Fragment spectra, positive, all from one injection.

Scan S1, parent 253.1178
m/z 55.0548=7 "C4H7+",70.0654=83 "C4H8N+",84.0809=12 "C5H10N+",86.0964=7 "C5H12N+",91.0553=7,91.9910=6,110.0710=82,118.0650=14 "C8H8N+",120.0807=52 "C8H10N+",129.1022=8 "C6H13N2O+",136.0616=13,136.0752=57 "C8H10NO+",156.0769=100,161.0704=24 "C9H9N2O+",165.0547=37 "C9H9O3+",182.0807=66 "C9H12NO3+",207.0760=13 "C10H11N2O3+",235.1184=40,253.1170=11 "precursor".
Best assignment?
Composition C12H17N2O4+; not identified further. It comes off at 26 s.

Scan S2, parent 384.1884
m/z 70.0654=11 "C4H8N+",84.0808=9 "C5H10N+",86.0962=11 "C5H12N+",106.9367=5,110.0712=100 "C5H8N3+",156.0768=56 "C6H10N3O2+",241.1850=6,253.0920=9 "C10H13N4O4+",356.9589=5,380.7213=7.
What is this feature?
[M+H]+ of C16H25N5O6; a weak lead is CC(C)CC(NC(=O)C(N)CC(=O)O)C(=O)NC(Cc1cnc[nH]1)C(=O)O or something close to it. Class: Polypeptides. It comes off at 26 s.

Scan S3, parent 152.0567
m/z 54.0209=1,56.9652=1,70.9420=2,79.0543=1,96.9079=1,107.9594=1,109.0501=1 "C4H5N4+",110.0348=17 "C4H4N3O+",111.9681=4,128.0453=7,128.9863=1,129.9776=1,129.9861=1,134.0598=4,135.0300=5 "C5H3N4O+",136.0139=3,152.0566=100 "precursor".
Which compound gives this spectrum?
Composition C5H6N5O+; not identified further. A better scan would help confirm this. It comes off at 29 s.

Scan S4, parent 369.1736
m/z 56.9652=12,70.0654=10 "C4H8N+",72.0809=11 "C4H10N+",84.0809=12 "C5H10N+",110.0711=15 "C5H8N3+",120.0806=39 "C8H10N+",121.0834=9,129.1024=8 "C6H13N2O+",136.0760=8 "C8H10NO+",139.9594=6,156.0767=15 "C6H10N3O2+",222.0436=33,240.0548=9,270.1050=8 "C9H17N3NaO5+",284.0900=7,351.1647=12 "C14H24N4NaO5+",369.1737=100 "precursor".
What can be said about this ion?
Ion C14H26N4NaO6+, likely [M+Na]+ of C14H26N4O6; structure open. Another ion of the same compound would help confirm this. It comes off at 29 s.

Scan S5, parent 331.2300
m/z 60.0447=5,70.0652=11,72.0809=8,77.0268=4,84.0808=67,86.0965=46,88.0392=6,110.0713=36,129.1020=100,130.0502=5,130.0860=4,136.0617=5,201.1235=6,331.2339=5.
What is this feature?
Small ions: 129.1020 C6H13N2O+, 110.0713 C5H8N3+, 88.0392 C3H6NO2+, 86.0965 C5H12N+, 84.0808 C5H10N+, 72.0809 C4H10N+, 70.0652 C4H8N+, 60.0447 C2H6NO+. Commonly read as 110.0713 (histidine immonium), 86.0965 (leucine or isoleucine immonium), 84.0808 (lysine or pipecolate immonium), though other structures fit. It comes off at 30 s.

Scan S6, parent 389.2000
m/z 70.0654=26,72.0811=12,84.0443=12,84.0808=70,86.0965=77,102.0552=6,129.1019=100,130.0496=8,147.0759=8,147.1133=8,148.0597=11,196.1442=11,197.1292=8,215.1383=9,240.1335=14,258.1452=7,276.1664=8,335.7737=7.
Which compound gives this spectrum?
Ranked ion formulas (unconfirmed): C14H30N4NaO7+ (score 0.10, explains 93%). Small ions: 147.0759 C5H11N2O3+, 130.0496 C5H8NO3+, 129.1019 C6H13N2O+, 102.0552 C4H8NO2+, 86.0965 C5H12N+, 84.0808 C5H10N+, 84.0443 C4H6NO+, 72.0811 C4H10N+, 70.0654 C4H8N+. Commonly read as 86.0965 (leucine or isoleucine immonium), 84.0808 (lysine or pipecolate immonium), 70.0654 (proline immonium), though other structures fit. It comes off at 30 s.

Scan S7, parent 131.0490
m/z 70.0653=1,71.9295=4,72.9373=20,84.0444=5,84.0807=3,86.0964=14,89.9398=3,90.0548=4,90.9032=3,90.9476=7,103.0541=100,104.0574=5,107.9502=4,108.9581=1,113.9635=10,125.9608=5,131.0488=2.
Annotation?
Neutral losses: CO to 103.0541. Small ions: 103.0541 C8H7+. It comes off at 30 s.

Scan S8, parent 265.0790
m/z 56.0501=5 "C3H6N+",70.0654=10 "C4H8N+",72.0810=9 "C4H10N+",84.0807=29 "C5H10N+",86.0964=13 "C5H12N+",110.0711=10,120.0808=9 "C8H10N+",129.1020=10 "C6H13N2O+",136.0616=7,136.0751=8 "C8H10NO+",141.0816=7,149.0320=100 "C5H6N2NaO2+",150.0773=9,176.0153=26,238.0161=10,265.0785=92 "precursor".
What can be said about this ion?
[M+Na]+ of C10H14N2O5; best candidate, uncertain: Thymidine, Cc1cn(C2CC(O)C(CO)O2)c(=O)[nH]c1=O. It comes off at 31 s.
Structure candidates for C10H14N2O5 [M+Na]+, most likely first: Thymidine, Cc1cn(C2CC(O)C(CO)O2)c(=O)[nH]c1=O: 62% | Cc1cn(C2OCC(O)C2CO)c(=O)nc1O: 3% | none of these: 35%

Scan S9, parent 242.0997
m/z 70.0651=2 "C4H8N+",72.0806=2 "C4H10N+",83.0605=11,84.0443=3 "C4H6NO+",84.0807=2 "C5H10N+",86.0963=12 "C5H12N+",112.0369=15 "C3H7NNaO2+",128.0317=2 "C3H7NNaO3+",129.1022=5,153.0523=9 "C6H10NaO3+",194.0785=1 "C8H13NNaO3+",196.1434=2,224.0892=12 "C9H15NNaO4+",233.7489=1,242.0996=100 "precursor".
Best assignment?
[M+Na]+ of C9H17NO5, probably pantothenic acid, CC(C)(CO)C(O)C(=O)NCCC(=O)O. It comes off at 31 s.
Structure candidates for C9H17NO5 [M+Na]+, most likely first: pantothenic acid, CC(C)(CO)C(O)C(=O)NCCC(=O)O: 87% | none of these: 13%

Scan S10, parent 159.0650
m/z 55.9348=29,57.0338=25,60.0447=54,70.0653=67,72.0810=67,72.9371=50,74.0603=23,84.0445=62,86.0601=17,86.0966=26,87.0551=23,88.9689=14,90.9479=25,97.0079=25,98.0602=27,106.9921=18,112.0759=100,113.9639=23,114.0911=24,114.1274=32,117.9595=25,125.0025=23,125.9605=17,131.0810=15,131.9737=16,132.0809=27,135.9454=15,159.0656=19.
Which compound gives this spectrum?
Small ions: 98.0602 C5H8NO+, 87.0551 C3H7N2O+, 86.0601 C4H8NO+, 84.0445 C4H6NO+, 57.0338 C3H5O+. Commonly read as 84.0445 (glutamate or glutamine fragment), though other structures fit. It comes off at 32 s.

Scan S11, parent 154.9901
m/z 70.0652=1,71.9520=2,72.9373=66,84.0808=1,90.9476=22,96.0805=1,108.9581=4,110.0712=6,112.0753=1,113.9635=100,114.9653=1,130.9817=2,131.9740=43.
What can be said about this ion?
Reads as inorganic or metal-containing ion. It comes off at 32 s.

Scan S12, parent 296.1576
m/z 60.0450=4 "C2H6NO+",66.0348=3,84.0810=6 "C5H10N+",86.0966=6 "C5H12N+",120.0806=47 "C8H10N+",121.0844=12,129.1027=5 "C6H13N2O+",148.0609=4 "C5H10NO4+",296.1573=100 "precursor".
Which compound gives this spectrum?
Ion C12H23N3NaO4+, likely [M+Na]+ of C12H23N3O4; structure open. It comes off at 33 s.

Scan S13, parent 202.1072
m/z 55.0184=4 "C3H3O+",57.0701=4 "C4H9+",60.0447=12 "C2H6NO+",69.0701=6 "C5H9+",70.0289=7 "C3H4NO+",70.0653=14 "C4H8N+",72.0445=6 "C3H6NO+",73.0285=7 "C3H5O2+",84.0445=4 "C4H6NO+",84.0807=5 "C5H10N+",86.0964=69 "C5H12N+",87.0552=5,95.0490=6 "C6H7O+",98.0235=24 "C4H4NO2+",100.0390=5 "C4H6NO2+",115.0498=7,116.0340=20 "C4H6NO3+",124.0759=20 "C7H10NO+",128.1071=5 "C7H14NO+",132.1016=14 "C6H14NO2+",141.1016=6,142.0864=35 "C7H12NO2+",156.1013=12 "C8H14NO2+",156.1380=42,160.0970=5 "C7H14NO3+",173.1280=17,184.0965=31 "C9H14NO3+",202.1072=100 "precursor".
What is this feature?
[M+H-H2O]+ of C9H17NO5, probably pantothenic acid, CC(C)(CO)C(O)C(=O)NCCC(=O)O. It comes off at 34 s.
Structure candidates for C9H17NO5 [M+H-H2O]+, most likely first: pantothenic acid, CC(C)(CO)C(O)C(=O)NCCC(=O)O: 85% | none of these: 15%

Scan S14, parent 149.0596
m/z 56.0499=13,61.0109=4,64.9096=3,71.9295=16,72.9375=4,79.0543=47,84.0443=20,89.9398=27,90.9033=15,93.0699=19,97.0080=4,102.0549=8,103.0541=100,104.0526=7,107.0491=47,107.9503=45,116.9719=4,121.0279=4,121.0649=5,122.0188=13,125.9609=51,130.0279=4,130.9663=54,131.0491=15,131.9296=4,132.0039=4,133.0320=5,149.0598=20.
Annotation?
Ion C9H9O2+, likely [M+H]+ of C9H8O2; structure open. It comes off at 35 s.

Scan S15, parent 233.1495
m/z 56.0499=8 "C3H6N+",74.0602=100 "C3H8NO+",75.0636=2,84.0444=2,84.9598=4,85.0285=6 "C4H5O2+",86.0965=20 "C5H12N+",101.0712=2,132.1020=24 "C6H14NO2+",187.1440=16 "C9H19N2O2+",215.1392=2,215.8020=2,227.1936=2,233.1495=8 "precursor".
What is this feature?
Ion C10H21N2O4+, likely [M+H]+ of C10H20N2O4; structure open. It comes off at 35 s.
Structure candidates for C10H20N2O4 [M+H]+, most likely first: Threonylleucine, CC(C)CC(NC(=O)C(N)C(C)O)C(=O)O: 30% | Thr-Ile, CCC(C)C(NC(=O)C(N)C(C)O)C(=O)O: 10% | none of these: 60%

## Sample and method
Source: Rattus
Acquired on: Q Exactive
Study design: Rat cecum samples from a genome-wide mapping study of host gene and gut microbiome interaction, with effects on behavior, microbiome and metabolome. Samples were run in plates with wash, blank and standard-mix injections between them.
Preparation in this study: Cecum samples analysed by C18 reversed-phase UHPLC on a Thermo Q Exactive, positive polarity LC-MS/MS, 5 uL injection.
Material: cecum
Method: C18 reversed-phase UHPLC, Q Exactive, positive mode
Study: SEED - Rat Cecum
Tags: SEED, CMI, rat, cecum
